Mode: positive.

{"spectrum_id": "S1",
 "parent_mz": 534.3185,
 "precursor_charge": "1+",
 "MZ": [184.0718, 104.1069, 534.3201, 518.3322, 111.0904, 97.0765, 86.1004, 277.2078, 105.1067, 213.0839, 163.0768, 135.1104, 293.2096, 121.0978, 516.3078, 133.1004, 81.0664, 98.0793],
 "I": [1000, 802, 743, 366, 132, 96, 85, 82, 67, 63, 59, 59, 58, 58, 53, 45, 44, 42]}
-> Tentative composition C26H49NO8P+. Likely class: Glycerophospholipids. Eluted at 2101 s.
Annotated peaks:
m/z 104.1069 C5H14NO+
m/z 133.1004 C10H13+
m/z 184.0718 C5H15NO4P+
m/z 293.2096 C18H29O3+
m/z 516.3078 C26H47NO7P+ loss of H2O
m/z 534.3201 C26H49NO8P+ precursor

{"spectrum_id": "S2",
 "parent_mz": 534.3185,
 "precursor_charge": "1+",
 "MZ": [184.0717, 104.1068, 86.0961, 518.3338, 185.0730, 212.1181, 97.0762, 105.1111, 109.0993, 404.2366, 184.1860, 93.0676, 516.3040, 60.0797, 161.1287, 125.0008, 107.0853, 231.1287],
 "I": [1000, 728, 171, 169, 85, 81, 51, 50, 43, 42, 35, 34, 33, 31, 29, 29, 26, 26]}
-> Probably PC 18:2, C26H48NO8P, as [M+H]+. Eluted at 2083 s.
Annotated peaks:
m/z 86.0961 C5H12N+
m/z 104.1068 C5H14NO+
m/z 184.0717 C5H15NO4P+
m/z 404.2366 C16H39NO8P+ loss of C10H10

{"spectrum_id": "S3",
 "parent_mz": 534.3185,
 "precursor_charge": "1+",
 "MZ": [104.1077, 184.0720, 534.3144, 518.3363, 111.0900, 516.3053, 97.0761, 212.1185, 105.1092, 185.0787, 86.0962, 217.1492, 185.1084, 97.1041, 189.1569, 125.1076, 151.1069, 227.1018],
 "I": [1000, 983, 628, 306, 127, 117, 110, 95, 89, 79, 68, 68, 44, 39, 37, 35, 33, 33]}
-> Probably PC 18:2, C26H48NO8P, as [M+H]+. Eluted at 2084 s.
Annotated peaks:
m/z 86.0962 C5H12N+
m/z 104.1077 C5H14NO+
m/z 184.0720 C5H15NO4P+
m/z 185.0787 C9H13O4+
m/z 516.3053 C26H47NO7P+ loss of H2O
m/z 534.3144 C26H49NO8P+ precursor

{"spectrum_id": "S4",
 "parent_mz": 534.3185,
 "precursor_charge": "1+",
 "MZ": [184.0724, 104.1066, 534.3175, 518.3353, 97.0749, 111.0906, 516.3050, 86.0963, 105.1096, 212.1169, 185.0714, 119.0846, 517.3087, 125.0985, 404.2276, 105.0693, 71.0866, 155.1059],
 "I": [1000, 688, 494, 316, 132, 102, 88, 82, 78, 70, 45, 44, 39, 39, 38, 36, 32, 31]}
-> Probably PC 18:2, C26H48NO8P, as [M+H]+. Eluted at 2086 s.
Annotated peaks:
m/z 86.0963 C5H12N+
m/z 104.1066 C5H14NO+
m/z 119.0846 C9H11+
m/z 184.0724 C5H15NO4P+
m/z 516.3050 C26H47NO7P+ loss of H2O
m/z 534.3175 C26H49NO8P+ precursor

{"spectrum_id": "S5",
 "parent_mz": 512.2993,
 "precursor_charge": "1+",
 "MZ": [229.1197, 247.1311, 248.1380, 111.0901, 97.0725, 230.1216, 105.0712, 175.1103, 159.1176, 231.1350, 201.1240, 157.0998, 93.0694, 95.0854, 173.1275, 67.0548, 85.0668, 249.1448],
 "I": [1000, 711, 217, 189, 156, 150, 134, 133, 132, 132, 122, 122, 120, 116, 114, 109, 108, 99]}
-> Likely formula C30H38O6 ([M+NH4]+, ion C30H42NO6+). Eluted at 2091 s.
Annotated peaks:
m/z 67.0548 C5H7+
m/z 93.0694 C7H9+
m/z 95.0854 C7H11+
m/z 157.0998 C12H13+
m/z 175.1103 C12H15O+
m/z 229.1197 C15H17O2+
m/z 231.1350 C15H19O2+
m/z 247.1311 C15H19O3+
m/z 248.1380 C15H20O3+•

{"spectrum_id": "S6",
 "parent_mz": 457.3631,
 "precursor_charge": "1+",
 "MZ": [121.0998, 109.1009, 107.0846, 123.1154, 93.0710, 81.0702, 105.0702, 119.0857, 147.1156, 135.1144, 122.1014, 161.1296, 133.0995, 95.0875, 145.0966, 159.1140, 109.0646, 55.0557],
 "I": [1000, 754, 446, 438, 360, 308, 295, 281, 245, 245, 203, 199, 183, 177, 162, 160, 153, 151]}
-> Tentative composition C30H49O3+. Likely class: Prenol lipids. Eluted at 2069 s.
Annotated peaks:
m/z 81.0702 C6H9+
m/z 105.0702 C8H9+
m/z 107.0846 C8H11+
m/z 109.0646 C7H9O+
m/z 109.1009 C8H13+
m/z 119.0857 C9H11+
m/z 121.0998 C9H13+
m/z 123.1154 C9H15+
m/z 133.0995 C10H13+
m/z 147.1156 C11H15+

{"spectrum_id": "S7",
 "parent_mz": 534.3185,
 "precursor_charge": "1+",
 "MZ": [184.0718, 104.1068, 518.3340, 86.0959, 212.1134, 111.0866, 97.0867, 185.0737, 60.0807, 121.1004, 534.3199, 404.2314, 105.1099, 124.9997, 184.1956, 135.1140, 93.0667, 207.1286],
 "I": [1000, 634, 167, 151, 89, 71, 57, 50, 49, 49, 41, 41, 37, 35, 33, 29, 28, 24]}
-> Probably PC 18:2, C26H48NO8P, as [M+H]+. Eluted at 2084 s.
Annotated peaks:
m/z 60.0807 C3H10N+
m/z 86.0959 C5H12N+
m/z 104.1068 C5H14NO+
m/z 121.1004 C9H13+
m/z 184.0718 C5H15NO4P+
m/z 404.2314 C23H35NO3P+ loss of C3H14O5
m/z 534.3199 C26H49NO8P+ precursor

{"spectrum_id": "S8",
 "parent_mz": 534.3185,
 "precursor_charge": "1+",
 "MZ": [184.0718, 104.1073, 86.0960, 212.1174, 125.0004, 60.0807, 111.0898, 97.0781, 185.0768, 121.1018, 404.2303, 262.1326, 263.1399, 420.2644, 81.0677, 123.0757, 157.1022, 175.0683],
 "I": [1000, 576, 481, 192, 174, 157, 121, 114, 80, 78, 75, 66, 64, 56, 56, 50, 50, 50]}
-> Tentative composition C26H49NO8P+. Likely class: Glycerophospholipids. Eluted at 2081 s.
Annotated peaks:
m/z 60.0807 C3H10N+
m/z 86.0960 C5H12N+
m/z 104.1073 C5H14NO+
m/z 121.1018 C9H13+
m/z 125.0004 C2H6O4P+
m/z 184.0718 C5H15NO4P+
m/z 420.2644 C24H39NO3P+ loss of C2H10O5

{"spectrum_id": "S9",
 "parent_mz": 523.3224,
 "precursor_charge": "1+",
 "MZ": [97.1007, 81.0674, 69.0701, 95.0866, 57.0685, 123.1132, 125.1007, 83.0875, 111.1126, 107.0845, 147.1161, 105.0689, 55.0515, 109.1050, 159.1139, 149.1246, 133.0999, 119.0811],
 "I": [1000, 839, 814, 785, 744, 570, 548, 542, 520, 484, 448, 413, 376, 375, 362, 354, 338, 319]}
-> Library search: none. No confident formula. By mass alone: 147.1161 C11H15+, 105.0689 C8H9+, 97.1007 C7H13+, 69.0701 C5H9+, 57.0685 C4H9+. Eluted at 2064 s.

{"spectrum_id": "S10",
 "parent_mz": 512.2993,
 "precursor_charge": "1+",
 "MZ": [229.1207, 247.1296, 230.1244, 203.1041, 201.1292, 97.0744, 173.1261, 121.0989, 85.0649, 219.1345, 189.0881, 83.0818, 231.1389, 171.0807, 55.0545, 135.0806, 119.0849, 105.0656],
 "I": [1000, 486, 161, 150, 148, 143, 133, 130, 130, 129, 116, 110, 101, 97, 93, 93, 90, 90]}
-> Tentative composition C30H42NO6+. This scan alone may not settle the call. Eluted at 2088 s.

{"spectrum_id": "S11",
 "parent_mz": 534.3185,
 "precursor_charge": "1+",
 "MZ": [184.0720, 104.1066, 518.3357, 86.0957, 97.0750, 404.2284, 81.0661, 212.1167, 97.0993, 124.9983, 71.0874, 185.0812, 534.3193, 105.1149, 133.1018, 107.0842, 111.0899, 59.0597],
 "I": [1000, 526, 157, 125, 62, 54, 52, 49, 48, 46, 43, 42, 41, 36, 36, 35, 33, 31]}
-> Probably PC 18:2, C26H48NO8P, as [M+H]+. Eluted at 2081 s.
Annotated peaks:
m/z 86.0957 C5H12N+
m/z 104.1066 C5H14NO+
m/z 124.9983 C2H6O4P+
m/z 184.0720 C5H15NO4P+
m/z 185.0812 C9H13O4+
m/z 534.3193 C26H49NO8P+ precursor

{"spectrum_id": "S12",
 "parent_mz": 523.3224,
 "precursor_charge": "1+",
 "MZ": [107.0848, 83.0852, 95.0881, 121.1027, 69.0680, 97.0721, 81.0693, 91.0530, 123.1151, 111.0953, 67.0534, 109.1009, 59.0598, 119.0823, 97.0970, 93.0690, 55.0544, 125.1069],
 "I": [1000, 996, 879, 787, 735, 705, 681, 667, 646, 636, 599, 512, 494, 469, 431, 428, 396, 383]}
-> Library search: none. No confident formula. By mass alone: 125.1069 C7H13N2+, 109.1009 C8H13+, 107.0848 C8H11+, 93.0690 C7H9+, 83.0852 C6H11+, 81.0693 C6H9+, 59.0598 C2H7N2+, 55.0544 C4H7+. Eluted at 2068 s.

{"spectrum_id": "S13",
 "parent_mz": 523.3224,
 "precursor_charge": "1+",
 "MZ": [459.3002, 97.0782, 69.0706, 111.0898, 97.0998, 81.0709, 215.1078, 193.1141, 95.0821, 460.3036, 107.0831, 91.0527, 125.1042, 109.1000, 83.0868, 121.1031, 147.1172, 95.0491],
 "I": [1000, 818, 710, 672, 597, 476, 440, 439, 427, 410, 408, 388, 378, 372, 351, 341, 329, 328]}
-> Tentative composition C29H47O8+. Much of the strong signal is not assigned to this ion. Eluted at 2067 s.

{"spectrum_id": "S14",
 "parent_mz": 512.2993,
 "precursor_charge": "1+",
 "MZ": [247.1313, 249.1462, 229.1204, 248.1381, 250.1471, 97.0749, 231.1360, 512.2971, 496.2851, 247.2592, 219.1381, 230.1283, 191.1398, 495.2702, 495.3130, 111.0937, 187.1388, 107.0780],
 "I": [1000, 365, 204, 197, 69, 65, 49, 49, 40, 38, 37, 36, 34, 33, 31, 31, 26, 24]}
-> Tentative composition C30H42NO6+. Eluted at 2088 s.
Annotated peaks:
m/z 229.1204 C15H17O2+
m/z 231.1360 C15H19O2+
m/z 247.1313 C15H19O3+
m/z 248.1381 C15H20O3+•
m/z 249.1462 C15H21O3+
m/z 512.2971 C30H42NO6+ precursor

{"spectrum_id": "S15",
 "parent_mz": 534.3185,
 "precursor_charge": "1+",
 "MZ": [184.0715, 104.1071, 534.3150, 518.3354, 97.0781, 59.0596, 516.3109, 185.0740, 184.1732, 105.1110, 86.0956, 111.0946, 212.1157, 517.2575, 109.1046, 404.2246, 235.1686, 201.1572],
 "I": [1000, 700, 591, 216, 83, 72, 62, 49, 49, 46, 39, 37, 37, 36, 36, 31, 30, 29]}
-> Tentative composition C26H49NO8P+. This scan alone may not settle the call. Eluted at 2082 s.
Annotated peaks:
m/z 104.1071 C5H14NO+
m/z 184.0715 C5H15NO4P+
m/z 534.3150 C26H49NO8P+ precursor

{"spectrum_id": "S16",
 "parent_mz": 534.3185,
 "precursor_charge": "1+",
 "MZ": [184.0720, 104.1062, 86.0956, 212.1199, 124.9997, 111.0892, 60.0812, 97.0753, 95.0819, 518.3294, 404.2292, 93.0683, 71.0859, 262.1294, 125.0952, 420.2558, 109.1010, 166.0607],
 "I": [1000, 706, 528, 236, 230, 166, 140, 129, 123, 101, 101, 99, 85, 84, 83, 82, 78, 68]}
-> Tentatively the lipid PC 18:2 (C26H48NO8P, [M+H]+). Eluted at 2086 s.
Annotated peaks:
m/z 60.0812 C3H10N+
m/z 71.0859 C5H11+
m/z 86.0956 C5H12N+
m/z 93.0683 C7H9+
m/z 104.1062 C5H14NO+
m/z 109.1010 C8H13+
m/z 124.9997 C2H6O4P+
m/z 125.0952 C8H13O+
m/z 166.0607 C5H13NO3P+
m/z 184.0720 C5H15NO4P+

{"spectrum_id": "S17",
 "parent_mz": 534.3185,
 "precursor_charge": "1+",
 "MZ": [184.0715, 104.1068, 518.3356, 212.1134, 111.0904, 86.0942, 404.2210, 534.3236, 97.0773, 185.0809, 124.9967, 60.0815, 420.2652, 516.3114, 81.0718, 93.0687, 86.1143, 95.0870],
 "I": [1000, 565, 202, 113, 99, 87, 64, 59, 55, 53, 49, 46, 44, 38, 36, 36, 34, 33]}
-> Probably PC 18:2, C26H48NO8P, as [M+H]+. Eluted at 2086 s.
Annotated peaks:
m/z 60.0815 C3H10N+
m/z 104.1068 C5H14NO+
m/z 184.0715 C5H15NO4P+
m/z 185.0809 C9H13O4+
m/z 420.2652 C24H39NO3P+ loss of C2H10O5

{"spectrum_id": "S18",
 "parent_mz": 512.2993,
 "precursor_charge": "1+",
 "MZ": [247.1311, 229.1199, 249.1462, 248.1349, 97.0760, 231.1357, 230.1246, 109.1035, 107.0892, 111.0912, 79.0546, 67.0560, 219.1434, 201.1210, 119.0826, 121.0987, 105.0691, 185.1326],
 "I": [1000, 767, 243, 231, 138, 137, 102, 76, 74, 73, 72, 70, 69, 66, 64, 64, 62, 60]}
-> Tentative composition C30H42NO6+. Eluted at 2091 s.
Annotated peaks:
m/z 79.0546 C6H7+
m/z 105.0691 C8H9+
m/z 185.1326 C14H17+
m/z 229.1199 C15H17O2+
m/z 231.1357 C15H19O2+
m/z 247.1311 C15H19O3+
m/z 249.1462 C15H21O3+

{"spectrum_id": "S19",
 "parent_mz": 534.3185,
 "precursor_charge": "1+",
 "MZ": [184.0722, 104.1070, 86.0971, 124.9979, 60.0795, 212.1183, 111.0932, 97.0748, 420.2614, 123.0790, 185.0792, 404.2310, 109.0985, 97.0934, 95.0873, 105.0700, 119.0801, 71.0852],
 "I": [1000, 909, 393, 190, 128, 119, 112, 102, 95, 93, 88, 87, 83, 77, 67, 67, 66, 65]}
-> Tentatively the lipid PC 18:2 (C26H48NO8P, [M+H]+). Eluted at 2083 s.
Annotated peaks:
m/z 60.0795 C3H10N+
m/z 71.0852 C5H11+
m/z 86.0971 C5H12N+
m/z 104.1070 C5H14NO+
m/z 105.0700 C8H9+
m/z 123.0790 C8H11O+
m/z 184.0722 C5H15NO4P+
m/z 185.0792 C9H13O4+
m/z 404.2310 C23H35NO3P+ loss of C3H14O5

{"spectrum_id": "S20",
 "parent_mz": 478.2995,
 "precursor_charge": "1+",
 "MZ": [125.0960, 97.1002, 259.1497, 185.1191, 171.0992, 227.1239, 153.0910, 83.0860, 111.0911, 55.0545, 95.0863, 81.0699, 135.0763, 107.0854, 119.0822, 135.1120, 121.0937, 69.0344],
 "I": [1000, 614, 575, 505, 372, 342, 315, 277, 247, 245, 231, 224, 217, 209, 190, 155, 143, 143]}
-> Composition C23H44NO9+; not identified further. This scan alone may not settle the call. Eluted at 2066 s.
Annotated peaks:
m/z 55.0545 C4H7+
m/z 69.0344 C4H5O+
m/z 81.0699 C6H9+
m/z 83.0860 C6H11+
m/z 95.0863 C7H11+
m/z 97.1002 C7H13+
m/z 107.0854 C8H11+
m/z 125.0960 C8H13O+
m/z 153.0910 C9H13O2+
m/z 185.1191 C13H15N+•

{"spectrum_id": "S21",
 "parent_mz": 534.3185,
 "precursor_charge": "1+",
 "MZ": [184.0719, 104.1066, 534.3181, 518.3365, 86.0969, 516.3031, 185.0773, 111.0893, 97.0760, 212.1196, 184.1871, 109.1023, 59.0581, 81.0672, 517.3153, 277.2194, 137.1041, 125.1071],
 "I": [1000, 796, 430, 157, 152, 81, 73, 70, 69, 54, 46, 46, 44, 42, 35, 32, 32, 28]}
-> Probably PC 18:2, C26H48NO8P, as [M+H]+. Eluted at 2081 s.
Annotated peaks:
m/z 86.0969 C5H12N+
m/z 104.1066 C5H14NO+
m/z 184.0719 C5H15NO4P+
m/z 516.3031 C26H47NO7P+ loss of H2O
m/z 534.3181 C26H49NO8P+ precursor

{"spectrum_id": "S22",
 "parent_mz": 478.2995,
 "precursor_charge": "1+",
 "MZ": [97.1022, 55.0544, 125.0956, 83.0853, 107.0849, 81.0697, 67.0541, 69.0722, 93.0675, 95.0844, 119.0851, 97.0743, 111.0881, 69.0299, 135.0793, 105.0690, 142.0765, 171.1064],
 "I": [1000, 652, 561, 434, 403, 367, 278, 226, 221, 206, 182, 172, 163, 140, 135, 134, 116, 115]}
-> Tentative composition C23H44NO9+. Eluted at 2067 s.
Annotated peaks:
m/z 55.0544 C4H7+
m/z 67.0541 C5H7+
m/z 81.0697 C6H9+
m/z 83.0853 C6H11+
m/z 95.0844 C7H11+
m/z 105.0690 C8H9+
m/z 107.0849 C8H11+
m/z 119.0851 C9H11+
m/z 125.0956 C8H13O+
m/z 135.0793 C9H11O+
m/z 142.0765 C11H10+•

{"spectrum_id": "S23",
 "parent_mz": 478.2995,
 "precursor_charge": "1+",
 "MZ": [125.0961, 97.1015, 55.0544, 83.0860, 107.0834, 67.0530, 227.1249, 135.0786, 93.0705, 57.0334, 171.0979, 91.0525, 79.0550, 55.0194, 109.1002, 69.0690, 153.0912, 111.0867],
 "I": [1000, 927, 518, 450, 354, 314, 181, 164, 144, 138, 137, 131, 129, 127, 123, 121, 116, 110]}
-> Tentative composition C23H44NO9+. Eluted at 2093 s.
Annotated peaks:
m/z 55.0544 C4H7+
m/z 57.0334 C3H5O+
m/z 67.0530 C5H7+
m/z 69.0690 C5H9+
m/z 79.0550 C6H7+
m/z 83.0860 C6H11+
m/z 91.0525 C7H7+
m/z 93.0705 C7H9+
m/z 97.1015 C7H13+
m/z 109.1002 C8H13+
m/z 125.0961 C8H13O+
m/z 135.0786 C9H11O+
m/z 153.0912 C9H13O2+
m/z 227.1249 C12H19O4+

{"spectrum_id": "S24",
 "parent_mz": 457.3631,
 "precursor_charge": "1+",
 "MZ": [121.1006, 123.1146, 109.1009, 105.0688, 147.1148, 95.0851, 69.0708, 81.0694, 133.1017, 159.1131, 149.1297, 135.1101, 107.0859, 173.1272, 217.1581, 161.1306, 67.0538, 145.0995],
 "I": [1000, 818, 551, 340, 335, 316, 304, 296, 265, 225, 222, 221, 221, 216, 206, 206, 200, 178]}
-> Tentative composition C30H49O3+. Eluted at 2065 s.
Annotated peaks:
m/z 67.0538 C5H7+
m/z 69.0708 C5H9+
m/z 81.0694 C6H9+
m/z 95.0851 C7H11+
m/z 105.0688 C8H9+
m/z 107.0859 C8H11+
m/z 109.1009 C8H13+
m/z 121.1006 C9H13+
m/z 133.1017 C10H13+
m/z 145.0995 C11H13+
m/z 147.1148 C11H15+
m/z 161.1306 C12H17+
m/z 217.1581 C15H21O+

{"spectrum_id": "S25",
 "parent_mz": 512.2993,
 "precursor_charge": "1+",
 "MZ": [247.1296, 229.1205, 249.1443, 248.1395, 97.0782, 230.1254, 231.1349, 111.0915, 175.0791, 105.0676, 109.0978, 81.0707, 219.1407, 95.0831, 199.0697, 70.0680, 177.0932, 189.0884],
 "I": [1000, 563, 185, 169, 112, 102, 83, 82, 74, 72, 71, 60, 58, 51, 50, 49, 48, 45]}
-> Composition C30H42NO6+; not identified further. This scan alone may not settle the call. Much of the strong signal is not assigned to this ion. Eluted at 2088 s.

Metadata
Organism: Sarcandra hainanensis
MS platform: 6520B Q-TOF LC/MS
Material: plant extract
Project: UPLC-MS/MS data of Sarcandra hainanensis extract
